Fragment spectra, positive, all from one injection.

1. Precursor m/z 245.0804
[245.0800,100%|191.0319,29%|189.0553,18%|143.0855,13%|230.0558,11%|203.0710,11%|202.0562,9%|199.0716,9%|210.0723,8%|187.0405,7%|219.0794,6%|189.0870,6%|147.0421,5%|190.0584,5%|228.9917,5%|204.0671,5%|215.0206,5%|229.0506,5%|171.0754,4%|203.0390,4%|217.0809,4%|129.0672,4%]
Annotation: The ion is C14H13O4+. RT = 228 s

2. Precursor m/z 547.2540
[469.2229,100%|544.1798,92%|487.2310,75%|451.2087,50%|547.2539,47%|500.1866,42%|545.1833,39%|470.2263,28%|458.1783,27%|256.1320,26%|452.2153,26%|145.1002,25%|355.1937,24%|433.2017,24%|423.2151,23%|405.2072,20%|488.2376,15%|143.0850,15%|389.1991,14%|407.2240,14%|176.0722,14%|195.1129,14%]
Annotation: Best ion formula, uncertain: C29H39O10+. Estimated probability 0.55. RT = 221 s.
Assigned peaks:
- 547.2539: precursor
- 487.2310: C27H35O8+ loss of C2H4O2
- 469.2229: C27H33O7+ loss of C2H6O3
- 451.2087: C27H31O6+ loss of C2H8O4
- 433.2017: C27H29O5+
- 423.2151: C26H31O5+
- 405.2072: C26H29O4+
- 355.1937: C15H31O9+
- 145.1002: C11H13+
- 143.0850: C11H11+
Structure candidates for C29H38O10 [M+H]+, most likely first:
- Methyl nomilinate, COC(=O)CC(OC(C)=O)C1(C)C(C(C)(C)O)CC(=O)C2(C)C1CCC1(C)C(c3ccoc3)OC(=O)C3OC312: 6%
- C=C1C2CCC3(C)C(C4=CC(O)OC4=O)OC(=O)CC13OC1CC(OC(C)=O)C(C)(C)C(CC(=O)OC)C12C: 5%
- COC(=O)CC1(O)C(C)(C(=O)c2ccoc2)CCC2C3(C)C(OC(C)=O)CC(=O)OC(C)(C)C3CC(=O)C21C: 3%
- not listed: 86%

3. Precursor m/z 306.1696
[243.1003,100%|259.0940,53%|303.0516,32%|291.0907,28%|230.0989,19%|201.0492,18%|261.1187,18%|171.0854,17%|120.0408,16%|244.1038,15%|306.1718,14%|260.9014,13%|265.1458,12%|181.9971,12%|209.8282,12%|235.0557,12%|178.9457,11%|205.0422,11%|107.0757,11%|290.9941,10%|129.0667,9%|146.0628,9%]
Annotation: Best ion formula, uncertain: C17H24NO4+. Much of the strong signal is not assigned to this ion. RT = 236 s

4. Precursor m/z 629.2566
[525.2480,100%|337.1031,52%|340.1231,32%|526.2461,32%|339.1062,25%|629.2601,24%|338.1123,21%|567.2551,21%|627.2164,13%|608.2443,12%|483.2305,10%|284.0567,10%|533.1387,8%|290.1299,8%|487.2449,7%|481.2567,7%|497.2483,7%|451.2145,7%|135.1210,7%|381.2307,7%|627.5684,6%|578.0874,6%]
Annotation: Best ion formula, uncertain: C31H42NaO12+. Estimated probability 0.81. RT = 227 s.
Assigned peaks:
- 629.2601: precursor
- 567.2551: C30H40NaO9+ loss of CH2O3
- 487.2449: C29H36NaO5+
- 483.2305: C26H36NaO7+

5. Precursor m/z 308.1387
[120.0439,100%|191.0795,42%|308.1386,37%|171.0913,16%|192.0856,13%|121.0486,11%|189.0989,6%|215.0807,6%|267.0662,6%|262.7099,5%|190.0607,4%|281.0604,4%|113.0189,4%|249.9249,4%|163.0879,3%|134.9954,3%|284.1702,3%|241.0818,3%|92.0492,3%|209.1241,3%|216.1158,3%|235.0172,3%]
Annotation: Likely formula C18H17N3O2 ([M+H]+, ion C18H18N3O2+). A better scan would help confirm this. Estimated probability 0.77. RT = 227 s.
Assigned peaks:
- 308.1386: precursor
- 215.0807: C12H11N2O2+ loss of C6H7N
- 190.0607: C9H8N3O2+
- 171.0913: C11H11N2+
- 120.0439: C7H6NO+

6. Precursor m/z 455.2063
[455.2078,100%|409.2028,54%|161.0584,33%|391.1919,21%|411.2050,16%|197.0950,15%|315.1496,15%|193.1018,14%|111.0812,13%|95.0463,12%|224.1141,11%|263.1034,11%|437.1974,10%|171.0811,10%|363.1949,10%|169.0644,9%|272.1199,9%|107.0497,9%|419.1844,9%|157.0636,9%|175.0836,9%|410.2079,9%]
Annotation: Best ion formula, uncertain: C26H31O7+. Estimated probability 0.62. RT = 227 s.
Assigned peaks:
- 455.2078: precursor
- 437.1974: C26H29O6+ loss of H2O
- 419.1844: C26H27O5+ loss of 2 H2O
- 409.2028: C25H29O5+ loss of CH2O2
- 391.1919: C25H27O4+ loss of CH2O2 + H2O
- 363.1949: C24H27O3+ loss of C2H4O4
- 197.0950: C14H13O+
- 193.1018: C15H13+
- 171.0811: C12H11O+
- 169.0644: C12H9O+
- 161.0584: C10H9O2+
- 157.0636: C11H9O+
- 111.0812: C7H11O+
- 107.0497: C7H7O+

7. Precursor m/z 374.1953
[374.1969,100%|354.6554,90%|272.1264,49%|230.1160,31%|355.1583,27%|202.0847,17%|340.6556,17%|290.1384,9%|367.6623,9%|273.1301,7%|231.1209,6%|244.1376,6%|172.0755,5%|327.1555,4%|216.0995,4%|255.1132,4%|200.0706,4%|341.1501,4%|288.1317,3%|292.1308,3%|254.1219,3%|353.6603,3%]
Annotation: The ion is C21H28NO5+. A better scan would help confirm this. RT = 215 s

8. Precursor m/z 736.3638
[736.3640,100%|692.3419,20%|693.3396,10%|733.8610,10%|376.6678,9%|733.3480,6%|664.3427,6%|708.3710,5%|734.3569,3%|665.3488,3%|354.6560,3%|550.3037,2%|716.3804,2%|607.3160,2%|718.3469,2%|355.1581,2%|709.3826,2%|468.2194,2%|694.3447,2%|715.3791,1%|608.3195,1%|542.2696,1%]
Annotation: Likely formula C35H51N7O9 ([M+Na]+, ion C35H51N7NaO9+). RT = 214 s

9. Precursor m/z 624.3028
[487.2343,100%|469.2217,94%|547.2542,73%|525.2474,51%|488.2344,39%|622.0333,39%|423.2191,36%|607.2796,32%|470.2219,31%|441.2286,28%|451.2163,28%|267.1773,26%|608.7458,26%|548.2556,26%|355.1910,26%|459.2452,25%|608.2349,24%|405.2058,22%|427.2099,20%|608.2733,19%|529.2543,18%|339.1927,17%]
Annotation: The ion is C31H46NO12+. A better scan would help confirm this. Estimated probability 0.97. RT = 226 s.
Assigned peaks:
- 608.2733: C30H42NO12+ loss of CH4
- 547.2542: C29H39O10+ loss of C2H7NO2
- 525.2474: C30H37O8+ loss of CH9NO4
- 487.2343: C27H35O8+
- 470.2219: C19H36NO12+
- 459.2452: C19H39O12+
- 451.2163: C20H35O11+
- 427.2099: C25H31O6+
- 423.2191: C19H35O10+
- 355.1910: C22H27O4+
- 339.1927: C22H27O3+

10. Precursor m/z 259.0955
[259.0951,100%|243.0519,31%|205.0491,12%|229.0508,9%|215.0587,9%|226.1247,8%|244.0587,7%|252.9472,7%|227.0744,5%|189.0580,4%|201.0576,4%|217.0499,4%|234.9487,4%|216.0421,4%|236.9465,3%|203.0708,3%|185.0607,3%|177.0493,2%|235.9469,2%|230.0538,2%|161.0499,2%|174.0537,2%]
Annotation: Best ion formula, uncertain: C15H15O4+. A better scan would help confirm this. RT = 222 s

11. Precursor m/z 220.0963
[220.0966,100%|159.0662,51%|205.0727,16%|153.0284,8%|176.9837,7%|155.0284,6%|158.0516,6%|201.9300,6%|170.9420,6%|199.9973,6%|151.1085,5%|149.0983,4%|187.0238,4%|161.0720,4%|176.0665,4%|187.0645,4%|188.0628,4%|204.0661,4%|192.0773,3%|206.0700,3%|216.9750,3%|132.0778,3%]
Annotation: Best ion formula, uncertain: C12H14NO3+. Estimated probability 0.71. RT = 231 s.
Assigned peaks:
- 220.0966: precursor
- 204.0661: C11H10NO3+ loss of CH4

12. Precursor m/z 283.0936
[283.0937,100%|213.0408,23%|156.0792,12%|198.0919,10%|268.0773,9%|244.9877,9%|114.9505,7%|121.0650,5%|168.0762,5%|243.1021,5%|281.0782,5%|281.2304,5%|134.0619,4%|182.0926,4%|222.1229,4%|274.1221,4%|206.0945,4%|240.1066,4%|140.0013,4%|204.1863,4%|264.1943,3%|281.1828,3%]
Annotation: Best ion formula, uncertain: C15H16NaO4+. This ion alone may not settle the call. RT = 237 s

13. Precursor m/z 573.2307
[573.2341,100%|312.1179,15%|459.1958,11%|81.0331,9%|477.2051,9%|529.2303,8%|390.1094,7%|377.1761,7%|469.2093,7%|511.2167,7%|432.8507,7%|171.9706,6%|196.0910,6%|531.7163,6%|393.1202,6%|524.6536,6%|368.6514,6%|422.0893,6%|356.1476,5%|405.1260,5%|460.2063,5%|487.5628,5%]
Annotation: Best ion formula, uncertain: C28H38NaO11+. This ion alone may not settle the call. Estimated probability 0.70. RT = 214 s.
Assigned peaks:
- 573.2341: precursor
- 477.2051: C23H34NaO9+ loss of C5H4O2
- 469.2093: C23H33O10+
- 459.1958: C23H32NaO8+
- 393.1202: C19H21O9+
- 377.1761: C15H30NaO9+
- 81.0331: C5H5O+

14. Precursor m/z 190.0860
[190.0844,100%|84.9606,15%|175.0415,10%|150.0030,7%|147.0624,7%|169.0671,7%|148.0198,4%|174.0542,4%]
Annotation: The ion is C11H12NO2+. A better scan would help confirm this. RT = 213 s

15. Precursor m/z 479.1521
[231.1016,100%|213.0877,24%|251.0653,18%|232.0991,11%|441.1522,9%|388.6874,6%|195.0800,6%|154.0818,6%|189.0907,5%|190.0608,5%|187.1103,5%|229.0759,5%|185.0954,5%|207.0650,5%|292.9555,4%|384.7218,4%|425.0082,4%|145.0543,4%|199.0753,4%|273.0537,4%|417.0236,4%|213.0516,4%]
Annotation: Best ion formula, uncertain: C21H28NaO11+. Estimated probability 0.81. RT = 212 s.
Assigned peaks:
- 251.0653: C14H12NaO3+
- 231.1016: C14H15O3+
- 213.0877: C12H14NaO2+
- 207.0650: C11H11O4+
- 199.0753: C13H11O2+
- 195.0800: C14H11O+
- 189.0907: C12H13O2+
- 185.0954: C13H13O+

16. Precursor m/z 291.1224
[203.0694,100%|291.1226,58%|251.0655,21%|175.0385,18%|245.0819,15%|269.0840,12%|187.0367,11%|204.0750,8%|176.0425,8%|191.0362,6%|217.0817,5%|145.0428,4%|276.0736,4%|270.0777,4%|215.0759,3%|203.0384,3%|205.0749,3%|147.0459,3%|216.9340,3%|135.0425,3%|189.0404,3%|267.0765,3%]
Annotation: Likely formula C16H18O5 ([M+H]+, ion C16H19O5+). A better scan would help confirm this. Estimated probability 0.88. RT = 239 s.
Assigned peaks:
- 291.1226: precursor
- 245.0819: C14H13O4+ loss of C2H6O
- 203.0694: C12H11O3+ loss of C4H8O2
- 175.0385: C10H7O3+
Structure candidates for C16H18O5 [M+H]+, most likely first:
- CCOC1c2c(ccc3ccc(=O)oc23)OC(C)(C)C1O: 35%
- not listed: 65%

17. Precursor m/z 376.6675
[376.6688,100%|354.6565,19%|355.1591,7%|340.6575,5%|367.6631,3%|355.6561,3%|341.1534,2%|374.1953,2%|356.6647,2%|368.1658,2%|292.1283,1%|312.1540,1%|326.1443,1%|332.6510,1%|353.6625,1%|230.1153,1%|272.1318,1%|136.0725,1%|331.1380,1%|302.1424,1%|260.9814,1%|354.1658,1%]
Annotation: Reads as inorganic or metal-containing ion. A better scan would help confirm this. Estimated probability 0.78. RT = 218 s

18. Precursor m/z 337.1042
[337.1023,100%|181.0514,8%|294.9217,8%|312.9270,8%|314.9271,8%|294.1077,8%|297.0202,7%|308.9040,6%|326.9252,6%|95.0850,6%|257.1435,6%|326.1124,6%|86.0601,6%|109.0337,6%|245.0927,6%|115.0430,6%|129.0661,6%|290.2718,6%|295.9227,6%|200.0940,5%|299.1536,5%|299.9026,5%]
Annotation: The ion is C18H18NaO5+. This ion alone may not settle the call. RT = 228 s

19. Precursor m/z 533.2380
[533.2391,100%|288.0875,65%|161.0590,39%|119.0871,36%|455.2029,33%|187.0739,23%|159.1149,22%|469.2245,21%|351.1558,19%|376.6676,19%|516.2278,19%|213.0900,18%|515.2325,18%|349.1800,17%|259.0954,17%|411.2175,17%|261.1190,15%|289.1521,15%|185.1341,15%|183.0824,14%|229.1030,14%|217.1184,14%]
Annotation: Mass differences fit CH2O2 + H2O to 469.2245. RT = 213 s

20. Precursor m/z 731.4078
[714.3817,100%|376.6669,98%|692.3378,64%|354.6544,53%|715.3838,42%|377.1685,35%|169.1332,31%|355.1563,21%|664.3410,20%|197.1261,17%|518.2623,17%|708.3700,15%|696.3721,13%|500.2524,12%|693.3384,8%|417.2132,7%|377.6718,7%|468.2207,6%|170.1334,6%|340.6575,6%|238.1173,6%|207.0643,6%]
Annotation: Likely formula C35H51N7O9 ([M+NH4]+, ion C35H55N8O9+). Estimated probability 0.82. RT = 216 s.
Assigned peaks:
- 714.3817: C35H52N7O9+ loss of NH3
- 696.3721: C35H50N7O8+ loss of H2O + NH3
- 664.3410: C34H46N7O7+ loss of CH9NO2
- 518.2623: C25H36N5O7+
- 500.2524: C25H34N5O6+
- 238.1173: C11H16N3O3+
- 207.0643: C11H11O4+
- 169.1332: C9H17N2O+
Structure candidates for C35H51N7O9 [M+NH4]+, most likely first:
- CC(C)C1NC(=O)C2CCCN2C(=O)C(C(C)C)NC(=O)C2CCCN2C(=O)C(C(C)O)NC(=O)CNC(=O)C(Cc2ccc(O)cc2)NC1=O (in silico): 10%
- not listed: 90%

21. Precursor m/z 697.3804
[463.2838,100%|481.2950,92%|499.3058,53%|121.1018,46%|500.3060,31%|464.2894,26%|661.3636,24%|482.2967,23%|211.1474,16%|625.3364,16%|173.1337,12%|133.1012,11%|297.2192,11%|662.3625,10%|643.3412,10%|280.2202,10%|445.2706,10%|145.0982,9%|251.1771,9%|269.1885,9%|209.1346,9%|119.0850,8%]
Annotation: Likely formula C36H56O13 ([M+H]+, ion C36H57O13+). Much of the strong signal is not assigned to this ion. RT = 210 s

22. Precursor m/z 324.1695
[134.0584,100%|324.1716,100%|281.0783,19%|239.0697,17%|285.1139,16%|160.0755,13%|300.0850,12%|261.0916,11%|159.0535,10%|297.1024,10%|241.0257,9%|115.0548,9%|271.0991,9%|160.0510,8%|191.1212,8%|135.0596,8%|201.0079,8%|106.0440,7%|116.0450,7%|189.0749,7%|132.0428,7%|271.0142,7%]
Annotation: Likely formula C19H21N3O2 ([M+H]+, ion C19H22N3O2+). A better scan would help confirm this. Estimated probability 0.91. RT = 212 s.
Assigned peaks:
- 324.1716: precursor
- 160.0755: C10H10NO+
- 160.0510: C8H6N3O+
- 134.0584: C8H8NO+
- 132.0428: C8H6NO+
- 116.0450: C3H6N3O2+
- 115.0548: C9H7+
Structure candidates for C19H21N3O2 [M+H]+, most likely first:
- CNc1ccccc1C(=O)N1CC2CC(C1)c1cccc(=O)n1C2 (in silico): 12%
- not listed: 88%

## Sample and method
Organism or sample type: Citrus sinensis
Acquired on: maXis 4G
Preparation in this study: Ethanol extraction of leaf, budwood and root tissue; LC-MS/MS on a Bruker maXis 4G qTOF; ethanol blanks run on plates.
Sample metadata: disease rating: 4; strain: Ruby Red scion; health: Sick; material: Roots; genotype: rootstock 897 (Cleo x Flying Dragon Trifoliate); setting: orchard grove; extract: ethanol
Dataset: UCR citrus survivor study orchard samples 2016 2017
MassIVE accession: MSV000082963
